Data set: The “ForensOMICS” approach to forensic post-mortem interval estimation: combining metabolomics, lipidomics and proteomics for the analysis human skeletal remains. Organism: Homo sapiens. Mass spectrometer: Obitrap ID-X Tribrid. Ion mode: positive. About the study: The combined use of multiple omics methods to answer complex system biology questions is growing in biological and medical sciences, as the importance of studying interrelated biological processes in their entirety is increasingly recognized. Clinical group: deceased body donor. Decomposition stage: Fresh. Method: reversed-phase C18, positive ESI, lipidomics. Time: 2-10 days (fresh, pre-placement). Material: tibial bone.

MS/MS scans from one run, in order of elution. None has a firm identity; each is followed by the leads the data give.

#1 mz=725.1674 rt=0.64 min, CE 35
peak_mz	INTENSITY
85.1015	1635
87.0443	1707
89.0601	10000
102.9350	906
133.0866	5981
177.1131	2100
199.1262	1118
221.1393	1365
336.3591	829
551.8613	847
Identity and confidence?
Small ions: 89.0601 C4H9O2+, 87.0443 C4H7O2+, 85.1015 C6H13+. Possible markers: 89.0601 (polyethylene glycol unit).

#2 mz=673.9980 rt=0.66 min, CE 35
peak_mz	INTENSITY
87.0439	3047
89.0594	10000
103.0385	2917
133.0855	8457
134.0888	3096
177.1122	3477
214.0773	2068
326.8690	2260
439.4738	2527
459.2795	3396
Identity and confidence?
Small ions: 133.0855 C6H13O3+, 103.0385 C4H7O3+, 89.0594 C4H9O2+, 87.0439 C4H7O2+. Possible markers: 133.0855 (polyethylene glycol unit), 89.0594 (polyethylene glycol unit). The spectrum may be mixed.

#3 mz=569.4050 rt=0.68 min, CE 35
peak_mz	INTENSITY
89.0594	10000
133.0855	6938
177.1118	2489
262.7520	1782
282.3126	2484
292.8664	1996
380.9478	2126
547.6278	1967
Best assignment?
Tentative composition C32H57O8+.
Ranked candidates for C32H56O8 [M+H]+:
- 7% CC(CCC(=O)OCCOCCOCCOCCO)C1CCC2C3CC(O)C4CC(O)CCC4(C)C3CCC12C
- 4% CC(CCC(=O)OCCOCCOCCOCCO)C1CCC2C3C(O)CC4CC(O)CCC4(C)C3CCC12C
- 89% other

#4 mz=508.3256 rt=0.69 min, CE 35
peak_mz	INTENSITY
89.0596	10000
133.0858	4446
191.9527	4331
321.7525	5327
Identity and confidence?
Tentative composition C28H46NO7+. A better scan would help confirm this. The spectrum may be mixed.

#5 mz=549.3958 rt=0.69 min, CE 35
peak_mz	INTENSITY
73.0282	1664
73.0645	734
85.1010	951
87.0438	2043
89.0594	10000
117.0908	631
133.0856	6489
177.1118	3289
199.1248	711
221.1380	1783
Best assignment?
Small ions: 133.0856 C6H13O3+, 117.0908 C6H13O2+, 89.0594 C4H9O2+, 87.0438 C4H7O2+, 85.1010 C6H13+, 73.0645 C4H9O+, 73.0282 C3H5O2+. Possible markers: 133.0856 (polyethylene glycol unit), 89.0594 (polyethylene glycol unit).

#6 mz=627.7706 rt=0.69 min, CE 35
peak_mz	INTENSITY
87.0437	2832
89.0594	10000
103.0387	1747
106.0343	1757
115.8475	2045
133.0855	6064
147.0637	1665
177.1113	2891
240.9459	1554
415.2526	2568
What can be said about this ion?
Small ions: 133.0855 C6H13O3+, 103.0387 C4H7O3+, 89.0594 C4H9O2+, 87.0437 C4H7O2+. Possible markers: 133.0855 (polyethylene glycol unit), 89.0594 (polyethylene glycol unit). The spectrum may be mixed.

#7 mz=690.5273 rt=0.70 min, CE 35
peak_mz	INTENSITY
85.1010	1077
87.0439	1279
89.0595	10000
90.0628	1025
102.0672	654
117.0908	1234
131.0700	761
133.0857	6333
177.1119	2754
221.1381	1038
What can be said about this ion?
Small ions: 133.0857 C6H13O3+, 131.0700 C6H11O3+, 117.0908 C6H13O2+, 89.0595 C4H9O2+, 87.0439 C4H7O2+, 85.1010 C6H13+. Possible markers: 133.0857 (polyethylene glycol unit), 89.0595 (polyethylene glycol unit).

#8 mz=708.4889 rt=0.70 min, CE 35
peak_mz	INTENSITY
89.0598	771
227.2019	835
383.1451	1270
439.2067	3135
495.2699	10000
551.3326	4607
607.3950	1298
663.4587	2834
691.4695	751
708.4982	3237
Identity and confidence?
Tentative composition C36H70NO12+. This spectrum alone may not be enough to confirm it.

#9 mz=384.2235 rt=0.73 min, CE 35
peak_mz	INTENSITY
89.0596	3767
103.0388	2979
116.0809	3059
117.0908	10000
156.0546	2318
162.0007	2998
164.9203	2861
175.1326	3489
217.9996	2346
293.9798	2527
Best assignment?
Tentative composition C16H34NO9+. This spectrum alone may not be enough to confirm it.
Ranked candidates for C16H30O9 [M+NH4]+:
- 28% CCOC(=O)CCOCCOCCOCCOCCOCC(=O)OC
- 72% other
Peak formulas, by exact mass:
- 175.1326 = C9H19O3+
- 117.0908 = C6H13O2+
- 103.0388 = C4H7O3+
- 89.0596 = C4H9O2+

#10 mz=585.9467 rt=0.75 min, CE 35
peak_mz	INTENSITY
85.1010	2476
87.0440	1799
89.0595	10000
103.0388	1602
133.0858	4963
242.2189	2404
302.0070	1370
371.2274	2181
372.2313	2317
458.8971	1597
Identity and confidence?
Small ions: 133.0858 C6H13O3+, 103.0388 C4H7O3+, 89.0595 C4H9O2+, 87.0440 C4H7O2+, 85.1010 C6H13+. Possible markers: 133.0858 (polyethylene glycol unit), 89.0595 (polyethylene glycol unit). The spectrum may be mixed.

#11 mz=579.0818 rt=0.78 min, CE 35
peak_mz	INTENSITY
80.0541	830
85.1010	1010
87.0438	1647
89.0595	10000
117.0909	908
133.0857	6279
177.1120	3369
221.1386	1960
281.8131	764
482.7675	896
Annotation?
Small ions: 133.0857 C6H13O3+, 117.0909 C6H13O2+, 89.0595 C4H9O2+, 87.0438 C4H7O2+, 85.1010 C6H13+. Possible markers: 133.0857 (polyethylene glycol unit), 89.0595 (polyethylene glycol unit).

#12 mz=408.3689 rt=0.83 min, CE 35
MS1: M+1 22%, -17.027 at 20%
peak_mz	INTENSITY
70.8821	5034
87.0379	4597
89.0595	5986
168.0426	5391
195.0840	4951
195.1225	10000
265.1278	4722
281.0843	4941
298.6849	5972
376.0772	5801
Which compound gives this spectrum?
Tentative composition C22H50NO5+. A better scan would help confirm this. Much of the strong signal is not assigned to this ion.

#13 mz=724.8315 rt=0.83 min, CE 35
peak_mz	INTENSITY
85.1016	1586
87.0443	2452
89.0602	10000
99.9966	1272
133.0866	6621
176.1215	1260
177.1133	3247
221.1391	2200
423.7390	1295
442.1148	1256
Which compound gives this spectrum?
Small ions: 89.0602 C4H9O2+, 87.0443 C4H7O2+, 85.1016 C6H13+. Possible markers: 89.0602 (polyethylene glycol unit).

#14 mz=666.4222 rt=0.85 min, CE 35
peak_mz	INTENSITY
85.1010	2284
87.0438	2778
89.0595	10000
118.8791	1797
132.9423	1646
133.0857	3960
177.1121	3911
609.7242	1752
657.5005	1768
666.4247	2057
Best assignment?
Small ions: 133.0857 C6H13O3+, 89.0595 C4H9O2+, 87.0438 C4H7O2+, 85.1010 C6H13+. Possible markers: 133.0857 (polyethylene glycol unit), 89.0595 (polyethylene glycol unit). Tentative formulas, best first: C36H60NO10+ (score 0.21, explains 59%).

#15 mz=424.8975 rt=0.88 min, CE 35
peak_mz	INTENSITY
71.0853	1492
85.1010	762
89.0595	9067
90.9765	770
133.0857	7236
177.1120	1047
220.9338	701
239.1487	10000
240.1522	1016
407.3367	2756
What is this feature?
Small ions: 133.0857 C6H13O3+, 89.0595 C4H9O2+, 85.1010 C6H13+, 71.0853 C5H11+. Possible markers: 133.0857 (polyethylene glycol unit), 89.0595 (polyethylene glycol unit).

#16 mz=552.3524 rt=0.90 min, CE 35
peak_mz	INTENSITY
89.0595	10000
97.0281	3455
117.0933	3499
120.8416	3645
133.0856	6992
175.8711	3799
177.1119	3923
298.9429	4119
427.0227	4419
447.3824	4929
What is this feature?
Tentative composition C30H50NO8+. The spectrum may be mixed.

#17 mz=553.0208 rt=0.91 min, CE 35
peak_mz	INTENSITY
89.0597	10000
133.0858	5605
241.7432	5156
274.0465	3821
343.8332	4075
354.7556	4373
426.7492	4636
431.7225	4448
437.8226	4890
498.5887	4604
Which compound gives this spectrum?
Reads as inorganic or metal-containing ion. The spectrum may be mixed.

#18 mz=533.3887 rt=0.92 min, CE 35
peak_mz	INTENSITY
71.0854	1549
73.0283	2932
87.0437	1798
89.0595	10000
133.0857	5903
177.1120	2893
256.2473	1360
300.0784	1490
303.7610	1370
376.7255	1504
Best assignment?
Small ions: 133.0857 C6H13O3+, 89.0595 C4H9O2+, 87.0437 C4H7O2+, 73.0283 C3H5O2+, 71.0854 C5H11+. Possible markers: 133.0857 (polyethylene glycol unit), 89.0595 (polyethylene glycol unit). The spectrum may be mixed.

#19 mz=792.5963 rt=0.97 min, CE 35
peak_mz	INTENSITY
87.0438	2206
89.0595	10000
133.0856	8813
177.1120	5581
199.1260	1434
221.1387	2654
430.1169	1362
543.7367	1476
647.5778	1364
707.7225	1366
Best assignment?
Small ions: 133.0856 C6H13O3+, 89.0595 C4H9O2+, 87.0438 C4H7O2+. Possible markers: 133.0856 (polyethylene glycol unit), 89.0595 (polyethylene glycol unit). The spectrum may be mixed.

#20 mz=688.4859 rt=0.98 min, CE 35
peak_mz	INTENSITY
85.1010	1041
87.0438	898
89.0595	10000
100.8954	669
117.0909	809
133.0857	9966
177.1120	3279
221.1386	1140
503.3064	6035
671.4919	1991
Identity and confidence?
Small ions: 133.0857 C6H13O3+, 117.0909 C6H13O2+, 89.0595 C4H9O2+, 87.0438 C4H7O2+, 85.1010 C6H13+. Possible markers: 133.0857 (polyethylene glycol unit), 89.0595 (polyethylene glycol unit). The spectrum may be mixed.

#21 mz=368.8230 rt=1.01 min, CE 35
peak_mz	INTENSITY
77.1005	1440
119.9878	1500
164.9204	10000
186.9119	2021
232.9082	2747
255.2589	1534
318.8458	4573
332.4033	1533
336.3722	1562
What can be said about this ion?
Reads as inorganic or metal-containing ion.

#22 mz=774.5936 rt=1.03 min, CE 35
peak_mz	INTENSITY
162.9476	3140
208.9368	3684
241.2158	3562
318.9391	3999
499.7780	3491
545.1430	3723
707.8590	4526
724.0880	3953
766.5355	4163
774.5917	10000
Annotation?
Tentative composition C39H84NO13+. A better scan would help confirm this. Much of the strong signal is not assigned to this ion.

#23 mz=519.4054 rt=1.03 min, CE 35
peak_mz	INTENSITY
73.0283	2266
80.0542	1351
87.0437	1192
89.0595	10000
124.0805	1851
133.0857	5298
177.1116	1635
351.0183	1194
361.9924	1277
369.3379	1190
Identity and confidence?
Small ions: 133.0857 C6H13O3+, 89.0595 C4H9O2+, 87.0437 C4H7O2+, 73.0283 C3H5O2+. Possible markers: 133.0857 (polyethylene glycol unit), 89.0595 (polyethylene glycol unit).

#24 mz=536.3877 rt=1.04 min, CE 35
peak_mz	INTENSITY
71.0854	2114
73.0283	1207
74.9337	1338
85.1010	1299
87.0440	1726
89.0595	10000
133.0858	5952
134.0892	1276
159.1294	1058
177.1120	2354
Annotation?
Small ions: 133.0858 C6H13O3+, 89.0595 C4H9O2+, 87.0440 C4H7O2+, 85.1010 C6H13+, 73.0283 C3H5O2+, 71.0854 C5H11+. Possible markers: 133.0858 (polyethylene glycol unit), 89.0595 (polyethylene glycol unit).

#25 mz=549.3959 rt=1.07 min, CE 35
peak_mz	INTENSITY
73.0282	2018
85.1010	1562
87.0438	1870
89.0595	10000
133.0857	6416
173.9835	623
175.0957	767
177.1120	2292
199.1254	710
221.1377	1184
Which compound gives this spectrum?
Small ions: 133.0857 C6H13O3+, 89.0595 C4H9O2+, 87.0438 C4H7O2+, 85.1010 C6H13+, 73.0282 C3H5O2+. Possible markers: 133.0857 (polyethylene glycol unit), 89.0595 (polyethylene glycol unit). The spectrum may be mixed.

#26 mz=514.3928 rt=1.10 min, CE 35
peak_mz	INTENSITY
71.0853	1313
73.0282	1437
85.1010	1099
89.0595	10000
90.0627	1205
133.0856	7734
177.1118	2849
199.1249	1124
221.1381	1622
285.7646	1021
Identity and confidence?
[M+NH4]+ of C25H52O9; a weak lead is CCCCCCCCCOCCOCCOCCOCCOCCOCCOCCOCCO or something close to it. A better scan would help confirm this. The spectrum may be mixed.
Ranked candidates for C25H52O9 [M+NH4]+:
- 38% CCCCCCCCCOCCOCCOCCOCCOCCOCCOCCOCCO
- 62% other
Peak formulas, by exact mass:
- 221.1381 = C10H21O5+
- 177.1118 = C8H17O4+
- 133.0856 = C6H13O3+
- 89.0595 = C4H9O2+
- 85.1010 = C6H13+
- 73.0282 = C3H5O2+
- 71.0853 = C5H11+

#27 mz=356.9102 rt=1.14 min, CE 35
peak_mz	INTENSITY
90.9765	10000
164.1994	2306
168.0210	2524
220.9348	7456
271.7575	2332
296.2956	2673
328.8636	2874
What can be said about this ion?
Reads as inorganic or metal-containing ion.

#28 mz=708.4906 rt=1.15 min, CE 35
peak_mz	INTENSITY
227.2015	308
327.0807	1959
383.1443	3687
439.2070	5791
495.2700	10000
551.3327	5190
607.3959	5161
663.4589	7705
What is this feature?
No confident match or formula.

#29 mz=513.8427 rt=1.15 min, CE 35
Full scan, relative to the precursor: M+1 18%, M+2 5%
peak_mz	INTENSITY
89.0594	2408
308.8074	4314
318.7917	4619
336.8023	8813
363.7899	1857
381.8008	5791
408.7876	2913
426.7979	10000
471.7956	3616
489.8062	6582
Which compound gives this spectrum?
Reads as inorganic or metal-containing ion.

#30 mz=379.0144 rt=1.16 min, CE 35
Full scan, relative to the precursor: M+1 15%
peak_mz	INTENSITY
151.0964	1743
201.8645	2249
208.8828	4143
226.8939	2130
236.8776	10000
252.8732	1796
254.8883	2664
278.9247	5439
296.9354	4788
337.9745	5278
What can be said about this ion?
Reads as inorganic or metal-containing ion.
